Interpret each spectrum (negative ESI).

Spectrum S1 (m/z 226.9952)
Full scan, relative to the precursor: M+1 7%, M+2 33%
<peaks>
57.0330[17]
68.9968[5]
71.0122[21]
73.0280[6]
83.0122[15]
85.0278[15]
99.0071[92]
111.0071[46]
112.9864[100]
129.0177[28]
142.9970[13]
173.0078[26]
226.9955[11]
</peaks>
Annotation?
Likely formula C6H9ClO7 ([M-H]-, ion C6H8ClO7-). Confidence 0.81. tR 436 s. Energy setting: 30.
Ranked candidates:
  O=C1OC(C(O)CO)C2(O)OC12O as [M+Cl]-, p=0.08
  5-[(1S)-1,2-dihydroxyethyl]-4-hydroperoxyoxolane-2,3-dione, O=C1OC(C(O)CO)C(OO)C1=O as [M+Cl]-, p=0.07
  5-[(1S)-1,2-dihydroxyethyl]-3,3-dihydroxyoxolane-2,4-dione, O=C1OC(C(O)CO)C(=O)C1(O)O as [M+Cl]-, p=0.06
  O=C(O)C(O)C(O)C(Cl)C(O)C(=O)O as [M-H]- (in silico), p=0.04
  other, p=0.75
Peak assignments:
  m/z 57.0330 C3H5O- (loss of C3H3ClO6)
  m/z 68.9968 C3HO2- (loss of C3H7ClO5)
  m/z 71.0122 C3H3O2- (loss of C3H5ClO5)
  m/z 73.0280 C3H5O2- (loss of C3H3ClO5)
  m/z 83.0122 C4H3O2- (loss of C2H5ClO5)
  m/z 85.0278 C4H5O2- (loss of C2H3ClO5)
  m/z 99.0071 C4H3O3- (loss of C2H5ClO4)
  m/z 111.0071 C5H3O3- (loss of CH5ClO4)
  m/z 112.9864 C4HO4- (loss of C2H7ClO3)
  m/z 129.0177 C5H5O4- (loss of CH3ClO3)
  m/z 142.9970 C5H3O5- (loss of CH5ClO2)
  m/z 173.0078 C6H5O6- (loss of H3ClO)
  m/z 226.9955 C6H8ClO7- (precursor)

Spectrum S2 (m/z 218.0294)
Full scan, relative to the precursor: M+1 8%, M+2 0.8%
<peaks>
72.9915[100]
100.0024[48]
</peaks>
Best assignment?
Tentative composition C7H8NO7-. A better scan would help confirm this. Confidence 0.86. tR 436 s. Energy setting: 30.
Peak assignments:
  m/z 72.9915 C2HO3- (loss of C5H7NO4)
  m/z 100.0024 C3H2NO3- (loss of C4H6O4)

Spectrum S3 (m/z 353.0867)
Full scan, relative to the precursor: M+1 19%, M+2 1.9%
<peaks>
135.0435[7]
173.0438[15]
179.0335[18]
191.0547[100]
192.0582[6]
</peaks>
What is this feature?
[M-H]- of C16H18O9, probably Chlorogenic Acid, O=C(C=Cc1ccc(O)c(O)c1)OC1CC(O)(C(=O)O)CC(O)C1O. Class: Organooxygen compounds. Confidence 0.88. tR 436 s. Energy setting: 30.
Ranked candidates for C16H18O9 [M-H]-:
  Chlorogenic Acid, O=C(C=Cc1ccc(O)c(O)c1)OC1CC(O)(C(=O)O)CC(O)C1O, p=0.88
  other, p=0.12
Peak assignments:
  m/z 135.0435 C8H7O2- from *C=Cc1ccc(O)c(O)c1
  m/z 173.0438 C7H9O5- from *C1CC(O)(C(=O)O)CC(O)C1O
  m/z 179.0335 C9H7O4- caffeate
  m/z 191.0547 C7H11O6- quinate

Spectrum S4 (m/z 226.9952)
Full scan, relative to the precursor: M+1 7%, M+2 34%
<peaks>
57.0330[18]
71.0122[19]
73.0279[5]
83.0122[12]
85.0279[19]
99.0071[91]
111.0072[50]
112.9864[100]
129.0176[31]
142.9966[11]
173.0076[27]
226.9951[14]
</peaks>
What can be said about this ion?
Likely formula C6H9ClO7 ([M-H]-, ion C6H8ClO7-). Confidence 0.81. tR 439 s. Energy setting: 30.
Ranked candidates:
  O=C1OC(C(O)CO)C2(O)OC12O as [M+Cl]-, p=0.08
  5-[(1S)-1,2-dihydroxyethyl]-4-hydroperoxyoxolane-2,3-dione, O=C1OC(C(O)CO)C(OO)C1=O as [M+Cl]-, p=0.07
  5-[(1S)-1,2-dihydroxyethyl]-3,3-dihydroxyoxolane-2,4-dione, O=C1OC(C(O)CO)C(=O)C1(O)O as [M+Cl]-, p=0.06
  O=C(O)C(O)C(O)C(Cl)C(O)C(=O)O as [M-H]- (in silico), p=0.04
  other, p=0.75
Peak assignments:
  m/z 57.0330 C3H5O- (loss of C3H3ClO6)
  m/z 71.0122 C3H3O2- (loss of C3H5ClO5)
  m/z 73.0279 C3H5O2- (loss of C3H3ClO5)
  m/z 83.0122 C4H3O2- (loss of C2H5ClO5)
  m/z 85.0279 C4H5O2- (loss of C2H3ClO5)
  m/z 99.0071 C4H3O3- (loss of C2H5ClO4)
  m/z 111.0072 C5H3O3- (loss of CH5ClO4)
  m/z 112.9864 C4HO4- (loss of C2H7ClO3)
  m/z 129.0176 C5H5O4- (loss of CH3ClO3)
  m/z 142.9966 C5H3O5- (loss of CH5ClO2)
  m/z 173.0076 C6H5O6- (loss of H3ClO)
  m/z 226.9951 C6H8ClO7- (precursor)

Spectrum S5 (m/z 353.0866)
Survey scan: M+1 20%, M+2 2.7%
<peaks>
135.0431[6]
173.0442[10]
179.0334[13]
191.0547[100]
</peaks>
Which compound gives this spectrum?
[M-H]- of C16H18O9, probably Chlorogenic Acid, O=C(C=Cc1ccc(O)c(O)c1)OC1CC(O)(C(=O)O)CC(O)C1O. Class: Organooxygen compounds. Confidence 0.89. tR 439 s. Energy setting: 30.
Ranked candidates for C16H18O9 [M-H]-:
  Chlorogenic Acid, O=C(C=Cc1ccc(O)c(O)c1)OC1CC(O)(C(=O)O)CC(O)C1O, p=0.89
  other, p=0.11
Peak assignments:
  m/z 135.0431 C8H7O2- from *C=Cc1ccc(O)c(O)c1
  m/z 173.0442 C7H9O5- from *C1CC(O)(C(=O)O)CC(O)C1O
  m/z 179.0334 C9H7O4- caffeate
  m/z 191.0547 C7H11O6- quinate

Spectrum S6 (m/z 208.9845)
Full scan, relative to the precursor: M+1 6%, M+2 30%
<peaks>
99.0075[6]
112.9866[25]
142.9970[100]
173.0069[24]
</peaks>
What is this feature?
[M+Cl]- of C6H6O6, probably Dehydroascorbic acid, O=C1OC(C(O)CO)C(=O)C1=O. Confidence 0.80. tR 439 s. Energy setting: 30.
Ranked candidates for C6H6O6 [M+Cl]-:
  Dehydroascorbic acid, O=C1OC(C(O)CO)C(=O)C1=O, p=0.80
  other, p=0.20
Peak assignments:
  m/z 99.0075 C4H3O3- (loss of C2H3ClO3)
  m/z 112.9866 C4HO4- from *C1OC(=O)C(=O)C1=O
  m/z 142.9970 C5H3O5- from *C(O)C1OC(=O)C(=O)C1=O
  m/z 173.0069 C6H5O6- (loss of HCl)

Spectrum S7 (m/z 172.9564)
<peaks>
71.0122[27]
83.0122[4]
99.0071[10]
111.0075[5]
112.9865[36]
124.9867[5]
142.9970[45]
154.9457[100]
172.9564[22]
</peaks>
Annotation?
Reads as inorganic or metal-containing ion. Confidence 0.80. The spectrum may be mixed. tR 440 s. Energy setting: 30.

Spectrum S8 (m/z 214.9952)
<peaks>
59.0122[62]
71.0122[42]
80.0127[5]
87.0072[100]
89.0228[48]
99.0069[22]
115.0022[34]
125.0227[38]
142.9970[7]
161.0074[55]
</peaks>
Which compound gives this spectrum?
Low-mass fragments fit 142.9970 C5H3O5-, 115.0022 C4H3O4-, 89.0228 C3H5O3-, 87.0072 C3H3O3-, 71.0122 C3H3O2-, 59.0122 C2H3O2-. Possible markers: 89.0228 (lactate). Ranked ion formulas (unconfirmed): C5H8ClO7- 0.26; C6H4ClN4O3- 0.14. The spectrum may be mixed. tR 441 s. Energy setting: 30.

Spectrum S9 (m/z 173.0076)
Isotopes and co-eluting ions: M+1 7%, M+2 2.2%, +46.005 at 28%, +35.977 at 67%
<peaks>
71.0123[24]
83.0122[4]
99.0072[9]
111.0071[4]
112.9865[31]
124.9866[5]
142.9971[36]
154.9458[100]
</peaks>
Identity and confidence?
Ion formula C6H5O6-; adduct and structure open. tR 442 s. Energy setting: 30.

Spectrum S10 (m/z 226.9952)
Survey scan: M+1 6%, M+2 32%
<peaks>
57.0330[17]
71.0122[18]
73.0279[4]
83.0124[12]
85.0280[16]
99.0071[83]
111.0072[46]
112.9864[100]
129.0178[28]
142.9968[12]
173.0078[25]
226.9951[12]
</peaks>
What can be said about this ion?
Likely formula C6H9ClO7 ([M-H]-, ion C6H8ClO7-). Confidence 0.81. tR 442 s. Energy setting: 30.
Ranked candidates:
  O=C1OC(C(O)CO)C2(O)OC12O as [M+Cl]-, p=0.08
  5-[(1S)-1,2-dihydroxyethyl]-4-hydroperoxyoxolane-2,3-dione, O=C1OC(C(O)CO)C(OO)C1=O as [M+Cl]-, p=0.07
  5-[(1S)-1,2-dihydroxyethyl]-3,3-dihydroxyoxolane-2,4-dione, O=C1OC(C(O)CO)C(=O)C1(O)O as [M+Cl]-, p=0.06
  O=C(O)C(O)C(O)C(Cl)C(O)C(=O)O as [M-H]- (in silico), p=0.04
  other, p=0.75
Peak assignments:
  m/z 57.0330 C3H5O- (loss of C3H3ClO6)
  m/z 71.0122 C3H3O2- (loss of C3H5ClO5)
  m/z 73.0279 C3H5O2- (loss of C3H3ClO5)
  m/z 83.0124 C4H3O2- (loss of C2H5ClO5)
  m/z 85.0280 C4H5O2- (loss of C2H3ClO5)
  m/z 99.0071 C4H3O3- (loss of C2H5ClO4)
  m/z 111.0072 C5H3O3- (loss of CH5ClO4)
  m/z 112.9864 C4HO4- (loss of C2H7ClO3)
  m/z 129.0178 C5H5O4- (loss of CH3ClO3)
  m/z 142.9968 C5H3O5- (loss of CH5ClO2)
  m/z 173.0078 C6H5O6- (loss of H3ClO)
  m/z 226.9951 C6H8ClO7- (precursor)

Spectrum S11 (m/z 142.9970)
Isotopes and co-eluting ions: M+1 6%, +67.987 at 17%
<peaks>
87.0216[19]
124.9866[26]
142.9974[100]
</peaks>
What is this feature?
Tentative composition C5H3O5-. A better scan would help confirm this. Confidence 0.90. tR 443 s. Energy setting: 30.

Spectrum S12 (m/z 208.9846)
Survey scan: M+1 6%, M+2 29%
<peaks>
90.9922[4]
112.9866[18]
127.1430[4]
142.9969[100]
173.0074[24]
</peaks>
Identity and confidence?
[M+Cl]- of C6H6O6, probably Dehydroascorbic acid, O=C1OC(C(O)CO)C(=O)C1=O. Confidence 0.79. tR 443 s. Energy setting: 30.
Ranked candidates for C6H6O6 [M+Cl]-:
  Dehydroascorbic acid, O=C1OC(C(O)CO)C(=O)C1=O, p=0.79
  other, p=0.21
Peak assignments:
  m/z 112.9866 C4HO4- from *C1OC(=O)C(=O)C1=O
  m/z 142.9969 C5H3O5- from *C(O)C1OC(=O)C(=O)C1=O
  m/z 173.0074 C6H5O6- (loss of HCl)

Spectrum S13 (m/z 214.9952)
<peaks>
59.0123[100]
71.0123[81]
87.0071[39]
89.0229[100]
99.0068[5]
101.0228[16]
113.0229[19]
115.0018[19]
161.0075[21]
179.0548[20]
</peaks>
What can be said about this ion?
Ranked ion formulas (unconfirmed): C4H8O8P- 0.77; C5H8ClO7- 0.14. The first would be C4H9O8P as [M-H]-. Under C4H8O8P-: main product ions: 115.0018 C4H3O4-, 101.0228 C4H5O3-, 99.0068 C4H3O3-, 89.0229 C3H5O3-, 87.0071 C3H3O3-, 71.0123 C3H3O2-, 59.0123 C2H3O2-. The spectrum may be mixed. tR 444 s. Energy setting: 30.

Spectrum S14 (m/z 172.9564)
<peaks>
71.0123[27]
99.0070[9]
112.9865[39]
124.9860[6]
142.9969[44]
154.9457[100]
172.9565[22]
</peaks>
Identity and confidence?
Reads as inorganic or metal-containing ion. Confidence 0.80. The spectrum may be mixed. tR 444 s. Energy setting: 30.

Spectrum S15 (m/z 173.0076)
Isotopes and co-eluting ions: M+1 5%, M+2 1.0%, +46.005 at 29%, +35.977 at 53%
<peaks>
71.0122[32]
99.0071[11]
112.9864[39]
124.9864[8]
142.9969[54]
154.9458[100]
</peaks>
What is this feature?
Ion formula C6H5O6-; adduct and structure open. Class: Lactones. Confidence 1.00. tR 445 s. Energy setting: 30.
Peak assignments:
  m/z 71.0122 C3H3O2- (loss of C3H2O4)
  m/z 99.0071 C4H3O3- (loss of C2H2O3)
  m/z 112.9864 C4HO4- (loss of C2H4O2)
  m/z 142.9969 C5H3O5- (loss of CH2O)

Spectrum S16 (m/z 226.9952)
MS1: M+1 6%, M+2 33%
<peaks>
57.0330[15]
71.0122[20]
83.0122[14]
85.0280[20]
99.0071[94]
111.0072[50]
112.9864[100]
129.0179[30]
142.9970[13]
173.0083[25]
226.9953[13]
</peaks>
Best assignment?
Likely formula C6H9ClO7 ([M-H]-, ion C6H8ClO7-). Confidence 0.81. tR 445 s. Energy setting: 30.
Ranked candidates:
  O=C1OC(C(O)CO)C2(O)OC12O as [M+Cl]-, p=0.08
  5-[(1S)-1,2-dihydroxyethyl]-4-hydroperoxyoxolane-2,3-dione, O=C1OC(C(O)CO)C(OO)C1=O as [M+Cl]-, p=0.07
  5-[(1S)-1,2-dihydroxyethyl]-3,3-dihydroxyoxolane-2,4-dione, O=C1OC(C(O)CO)C(=O)C1(O)O as [M+Cl]-, p=0.06
  O=C(O)C(O)C(O)C(Cl)C(O)C(=O)O as [M-H]- (in silico), p=0.04
  other, p=0.75
Peak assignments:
  m/z 57.0330 C3H5O- (loss of C3H3ClO6)
  m/z 71.0122 C3H3O2- (loss of C3H5ClO5)
  m/z 83.0122 C4H3O2- (loss of C2H5ClO5)
  m/z 85.0280 C4H5O2- (loss of C2H3ClO5)
  m/z 99.0071 C4H3O3- (loss of C2H5ClO4)
  m/z 111.0072 C5H3O3- (loss of CH5ClO4)
  m/z 112.9864 C4HO4- (loss of C2H7ClO3)
  m/z 129.0179 C5H5O4- (loss of CH3ClO3)
  m/z 142.9970 C5H3O5- (loss of CH5ClO2)
  m/z 173.0083 C6H5O6- (loss of H3ClO)
  m/z 226.9953 C6H8ClO7- (precursor)

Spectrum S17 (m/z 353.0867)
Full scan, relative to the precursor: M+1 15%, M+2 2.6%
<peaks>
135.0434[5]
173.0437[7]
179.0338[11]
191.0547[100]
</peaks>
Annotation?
[M-H]- of C16H18O9, probably Chlorogenic Acid, O=C(C=Cc1ccc(O)c(O)c1)OC1CC(O)(C(=O)O)CC(O)C1O. Class: Organooxygen compounds. Confidence 0.89. tR 446 s. Energy setting: 30.
Ranked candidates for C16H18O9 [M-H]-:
  Chlorogenic Acid, O=C(C=Cc1ccc(O)c(O)c1)OC1CC(O)(C(=O)O)CC(O)C1O, p=0.89
  other, p=0.11
Peak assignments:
  m/z 135.0434 C8H7O2- from *C=Cc1ccc(O)c(O)c1
  m/z 173.0437 C7H9O5- from *C1CC(O)(C(=O)O)CC(O)C1O
  m/z 179.0338 C9H7O4- caffeate
  m/z 191.0547 C7H11O6- quinate

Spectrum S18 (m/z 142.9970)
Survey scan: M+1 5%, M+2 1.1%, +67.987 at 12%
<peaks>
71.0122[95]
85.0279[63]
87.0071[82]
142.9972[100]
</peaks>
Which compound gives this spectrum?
Ion formula C5H3O5-; adduct and structure open. A better scan would help confirm this. Confidence 0.98. tR 446 s. Energy setting: 30.
Peak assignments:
  m/z 71.0122 C3H3O2- (loss of C2O3)
  m/z 87.0071 C3H3O3- (loss of C2O2)
  m/z 142.9972 C5H3O5- (precursor)

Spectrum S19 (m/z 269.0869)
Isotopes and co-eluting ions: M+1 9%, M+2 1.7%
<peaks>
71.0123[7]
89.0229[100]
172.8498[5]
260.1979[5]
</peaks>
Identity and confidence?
Tentative composition C9H17O9-. A better scan would help confirm this. Confidence 0.82. tR 448 s. Energy setting: 30.
Peak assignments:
  m/z 71.0123 C3H3O2- (loss of C6H14O7)
  m/z 89.0229 C3H5O3- (loss of C6H12O6)

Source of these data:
Source: Homo sapiens
MS platform: Thermo Q Exactive Plus Orbitrap
Time: time point 5
Material: jejunum lumen supernatant
Method: HILIC, negative mode
Sample metadata: factor: Time point 5
Dataset: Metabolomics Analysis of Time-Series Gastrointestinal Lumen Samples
